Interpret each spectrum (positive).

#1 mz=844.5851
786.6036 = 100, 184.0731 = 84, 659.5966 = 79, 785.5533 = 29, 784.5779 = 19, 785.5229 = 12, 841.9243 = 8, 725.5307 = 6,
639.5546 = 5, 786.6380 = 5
Tentative composition C49H83NO8P+. Confidence 0.82. RT 7.1 min.
Assigned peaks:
  785.5533 C47H78O7P+ loss of C2H5NO
  659.5966 C43H79O4+
  184.0731 C5H15NO4P+

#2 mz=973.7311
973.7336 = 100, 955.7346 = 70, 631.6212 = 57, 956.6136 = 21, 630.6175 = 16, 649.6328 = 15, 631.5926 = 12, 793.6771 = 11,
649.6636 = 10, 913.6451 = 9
A weak lead: Hex2Cer 42:2;O2, C54H101NO13, [M+H]+. The selected precursor is its M+1 isotope peak. Confidence 0.52. RT 7.7 min.

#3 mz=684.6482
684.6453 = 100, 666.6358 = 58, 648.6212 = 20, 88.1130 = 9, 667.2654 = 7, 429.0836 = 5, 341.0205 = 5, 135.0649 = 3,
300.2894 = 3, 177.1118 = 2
Ion C42H86NO5+, likely [M+H]+ of C42H85NO5; structure open. A better scan would help confirm this. Confidence 0.71. RT 8.5 min.
Assigned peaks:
  684.6453 precursor
  666.6358 C42H84NO4+ loss of H2O
  300.2894 C18H38NO2+
  135.0649 C5H11O4+
  88.1130 C5H14N+

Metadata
Source: Homo sapiens
Study design: Plasma lipidomics of patients with metabolic syndrome across several clinic visits, compared with control subjects. Pooled plasma, experiment pools and lipid standards serve as quality controls.
This injection: material: plasma; clinical group: control
Study: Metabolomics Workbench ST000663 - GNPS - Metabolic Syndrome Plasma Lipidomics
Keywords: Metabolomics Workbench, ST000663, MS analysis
